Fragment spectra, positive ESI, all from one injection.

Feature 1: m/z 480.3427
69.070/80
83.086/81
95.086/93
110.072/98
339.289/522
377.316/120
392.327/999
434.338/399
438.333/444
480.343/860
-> Tentative composition C26H46N3O5+. Eluted at 15.6 min.

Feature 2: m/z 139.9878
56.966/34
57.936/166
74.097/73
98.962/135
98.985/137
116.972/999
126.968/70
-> Reads as inorganic or metal-containing ion. Estimated probability 0.80. Eluted at 15.7 min.

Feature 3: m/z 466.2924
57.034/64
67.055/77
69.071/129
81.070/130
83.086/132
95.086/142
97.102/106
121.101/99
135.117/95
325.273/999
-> The ion is C22H45NO7P+. Eluted at 15.7 min.

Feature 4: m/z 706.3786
83.050/468 C5H7O+
85.065/197 C5H9O+
95.050/682 C6H7O+
106.029/279 C6H4NO+
109.101/267 C8H13+
113.060/999 C6H9O2+
124.039/951 C6H6NO2+
184.073/232 C9H12O4+•
236.092/683 C12H14NO4+
254.101/95
-> Tentative composition C37H56NO12+. Estimated probability 0.51. Eluted at 15.7 min.

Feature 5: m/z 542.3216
86.097/243 C5H12N+
104.107/999 C5H14NO+
146.982/261
184.073/618 C5H15NO4P+
337.272/55
483.249/447
-> Likely the lipid LPC 20:5 (C28H48NO7P, [M+H]+). Estimated probability 0.75. Eluted at 15.9 min.

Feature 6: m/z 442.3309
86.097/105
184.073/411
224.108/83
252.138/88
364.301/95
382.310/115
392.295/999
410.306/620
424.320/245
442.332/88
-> Losses from the precursor: CH4O to 410.306, C2H4O2 to 382.310. Small ions: 86.097 C5H12N+. Eluted at 16.0 min.

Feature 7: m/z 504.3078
67.055/272 C5H7+
69.070/91 C5H9+
81.070/380 C6H9+
93.070/143 C7H9+
95.086/411 C7H11+
107.086/118 C8H11+
109.101/238 C8H13+
121.101/127 C9H13+
135.117/104 C10H15+
363.289/999
-> The ion is C25H47NO7P+. Estimated probability 1.00. Eluted at 16.0 min.

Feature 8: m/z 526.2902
67.055/78 C5H7+
81.070/154 C6H9+
95.086/126 C7H11+
120.966/999
164.008/598 C2H8NNaO4P+
184.074/75
195.003/88 C3H9NaO6P+
363.289/862 C21H40NaO3+
385.271/214 C23H38NaO3+
483.248/167
-> The ion is C25H46NNaO7P+. Estimated probability 0.97. Eluted at 16.1 min.

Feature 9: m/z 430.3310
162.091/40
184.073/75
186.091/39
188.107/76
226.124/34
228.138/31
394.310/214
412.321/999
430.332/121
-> The ion is C27H44NO3+. Eluted at 16.1 min.

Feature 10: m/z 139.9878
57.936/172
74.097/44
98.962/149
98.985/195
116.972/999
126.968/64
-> Reads as inorganic or metal-containing ion. Estimated probability 0.80. Eluted at 16.2 min.

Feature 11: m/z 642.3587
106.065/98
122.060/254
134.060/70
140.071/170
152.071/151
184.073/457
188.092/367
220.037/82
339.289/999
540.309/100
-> Small ions: 152.071 C8H10NO2+, 122.060 C7H8NO+, 106.065 C7H8N+. Eluted at 16.3 min.

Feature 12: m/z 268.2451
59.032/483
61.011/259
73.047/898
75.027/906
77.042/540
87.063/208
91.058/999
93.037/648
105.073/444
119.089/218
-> Not annotated. Eluted at 16.4 min.

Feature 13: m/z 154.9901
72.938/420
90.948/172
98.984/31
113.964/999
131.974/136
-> Reads as inorganic or metal-containing ion. Estimated probability 0.80. Eluted at 16.4 min.

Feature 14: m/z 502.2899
69.070/57 C5H9+
81.070/56 C6H9+
83.086/61 C6H11+
95.086/76 C7H11+
97.102/60 C7H13+
120.966/897
164.008/530 C2H8NNaO4P+
339.289/999 C19H40NaO3+
361.271/91 C21H38NaO3+
459.249/147 C21H41NaO7P+ loss of C2H5N
-> C23H46NNaO7P+; most likely C23H46NO7P as [M+Na]+. No structure assigned. Estimated probability 1.00. Eluted at 16.4 min.

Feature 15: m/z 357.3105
60.045/999 C2H6NO+
73.047/130
85.040/124 C3H5N2O+
91.058/108
95.086/62 C7H11+
103.051/274 C3H7N2O2+
254.284/50
264.269/90 C18H34N+ loss of C2H7NO3
265.253/45 C18H33O+ loss of C2H8N2O2
282.279/204 C18H36NO+ loss of C2H5NO2
-> Tentative composition C20H41N2O3+. Estimated probability 0.78. Eluted at 16.5 min.

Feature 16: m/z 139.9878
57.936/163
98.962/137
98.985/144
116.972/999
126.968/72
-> Reads as inorganic or metal-containing ion. Estimated probability 0.80. Eluted at 16.5 min.

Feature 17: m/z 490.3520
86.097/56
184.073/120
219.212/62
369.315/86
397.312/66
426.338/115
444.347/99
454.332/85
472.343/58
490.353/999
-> Losses from the precursor: H2O to 472.343, 2 H2O to 454.332, CH2O2 + H2O to 426.338. Small ions: 86.097 C5H12N+. Eluted at 16.5 min.

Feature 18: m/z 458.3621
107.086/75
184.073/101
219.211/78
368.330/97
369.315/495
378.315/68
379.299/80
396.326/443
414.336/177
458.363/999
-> Small ions: 107.086 C8H11+. Eluted at 16.6 min.

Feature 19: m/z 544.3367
86.097/253 C5H12N+
104.107/46 C5H14NO+
146.982/999 C2H5NaO4P+
184.073/94
339.289/457 C19H40NaO3+
485.264/107 C23H43NaO7P+ loss of C3H9N
-> Likely the lipid LPC 18:1 (C26H52NO7P, [M+Na]+). Estimated probability 0.90. Eluted at 16.6 min.

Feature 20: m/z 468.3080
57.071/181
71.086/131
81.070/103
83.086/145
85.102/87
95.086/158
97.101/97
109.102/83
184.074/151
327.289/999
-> The ion is C22H47NO7P+. Eluted at 16.8 min.

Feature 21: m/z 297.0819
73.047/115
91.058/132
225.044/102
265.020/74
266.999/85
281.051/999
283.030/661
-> Likely iron adduct ion: FeC10H25O4S+. Estimated probability 0.68. Eluted at 16.9 min.

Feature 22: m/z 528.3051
81.070/99 C6H9+
86.097/76 C5H12N+
95.086/70 C7H11+
120.966/999
164.008/559 C2H8NNaO4P+
184.073/152
195.004/66 C3H9NaO6P+
365.305/895 C21H42NaO3+
387.287/144
485.262/126
-> The ion is C25H48NNaO7P+. Estimated probability 1.00. Eluted at 16.9 min.

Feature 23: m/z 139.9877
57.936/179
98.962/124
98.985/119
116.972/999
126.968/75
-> Reads as inorganic or metal-containing ion. Estimated probability 0.80. Eluted at 17.0 min.

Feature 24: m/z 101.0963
55.055/665 C4H7+ loss of C2H6O
57.071/32
59.050/86 C3H7O+ loss of C3H6
59.931/42
60.045/38
83.086/999 C6H11+ loss of H2O
101.096/214 precursor
-> C6H13O+; most likely C6H12O as [M+H]+. No structure assigned. Estimated probability 0.89. Eluted at 17.0 min.
Candidates for C6H12O [M+H]+, with the chance of each: Ethyl isopropyl ketone, CCC(=O)C(C)C, p=0.12; Methyl isobutyl ketone, CC(=O)CC(C)C, p=0.03; none of these, p=0.85

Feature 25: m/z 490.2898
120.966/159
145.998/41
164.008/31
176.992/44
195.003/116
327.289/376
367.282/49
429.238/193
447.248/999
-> The ion is C22H46NNaO7P+. Eluted at 17.0 min.

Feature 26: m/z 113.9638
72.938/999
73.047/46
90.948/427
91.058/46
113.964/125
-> Likely iron adduct ion: FeC2H4NO+. Estimated probability 0.97. Eluted at 17.1 min.

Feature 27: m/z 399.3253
81.070/315 C6H9+
83.086/264 C6H11+
95.086/401 C7H11+
145.101/235 C11H13+
175.112/328 C12H15O+
191.107/266 C12H15O2+
269.190/215 C19H25O+
363.304/376
381.315/999
399.325/759 precursor
-> The ion is C27H43O2+. Estimated probability 1.00. Eluted at 17.5 min.
Candidates for C27H42O2 [M+H]+, with the chance of each: CC(C)CCCC(C)C1CCC2C3=C(CCC21C)C1(C)CCC(O)CC1=CC3=O, p=0.11; none of these, p=0.89

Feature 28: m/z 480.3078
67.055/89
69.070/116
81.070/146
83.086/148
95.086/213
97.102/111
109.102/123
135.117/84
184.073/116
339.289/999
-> The ion is C23H47NO7P+. Eluted at 17.6 min.

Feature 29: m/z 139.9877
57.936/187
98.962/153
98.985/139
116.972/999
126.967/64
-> Reads as inorganic or metal-containing ion. Estimated probability 0.80. Eluted at 17.6 min.

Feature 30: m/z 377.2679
81.070/283 C6H9+
133.101/291 C10H13+
135.117/279 C10H15+
159.117/287 C12H15+
173.132/330 C13H17+
187.148/356 C14H19+
201.164/500 C15H21+
267.210/798
285.221/999
377.268/471 precursor
-> The ion is C23H37O4+. Estimated probability 1.00. Eluted at 17.6 min.

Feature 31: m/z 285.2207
131.085/102 C10H11+
145.101/96 C11H13+
159.117/92 C12H15+
173.132/94 C13H17+
183.117/86 C14H15+
185.132/99 C14H17+
187.148/94 C14H19+ loss of C6H10O
201.164/204 C15H21+ loss of C5H8O
267.210/486
285.221/999 precursor
-> The ion is C20H29O+. Estimated probability 1.00. Eluted at 17.6 min.

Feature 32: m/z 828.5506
67.055/42 C5H7+
69.071/33
81.071/47 C6H9+
86.097/486 C5H12N+
95.086/59 C7H11+
121.102/38
146.982/999 C2H5NaO4P+
184.073/656
339.289/82 C19H40NaO3+
645.486/293
-> C46H80NNaO8P+; most likely C46H80NO8P as [M+Na]+. No structure assigned. Estimated probability 0.82. Eluted at 17.6 min.

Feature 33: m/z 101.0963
55.055/741 C4H7+ loss of C2H6O
56.966/46
57.071/36
59.050/81 C3H7O+ loss of C3H6
59.931/39
60.045/63
83.086/999 C6H11+ loss of H2O
101.096/212 precursor
-> C6H13O+; most likely C6H12O as [M+H]+. No structure assigned. Estimated probability 0.89. Eluted at 17.7 min.
Candidates for C6H12O [M+H]+, with the chance of each: Ethyl isopropyl ketone, CCC(=O)C(C)C, p=0.12; Methyl isobutyl ketone, CC(=O)CC(C)C, p=0.03; none of these, p=0.85

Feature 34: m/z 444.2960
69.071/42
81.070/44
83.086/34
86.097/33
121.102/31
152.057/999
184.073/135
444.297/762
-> Formula candidates: C24H46NO2S2+, score 0.63. Top candidate: [M+H]+ of C24H45NO2S2. If C24H46NO2S2+: peaks explained: 152.057 C5H14NS2+, 81.070 C6H9+, 69.071 C5H9+. Eluted at 17.7 min.

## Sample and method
Organism or sample type: Caenorhabditis elegans
Acquired on: Q Exactive HF
Genotype: wild type (N2)
Method: MS2 acquisition: top5
Material: worm body (endo-metabolome)
Data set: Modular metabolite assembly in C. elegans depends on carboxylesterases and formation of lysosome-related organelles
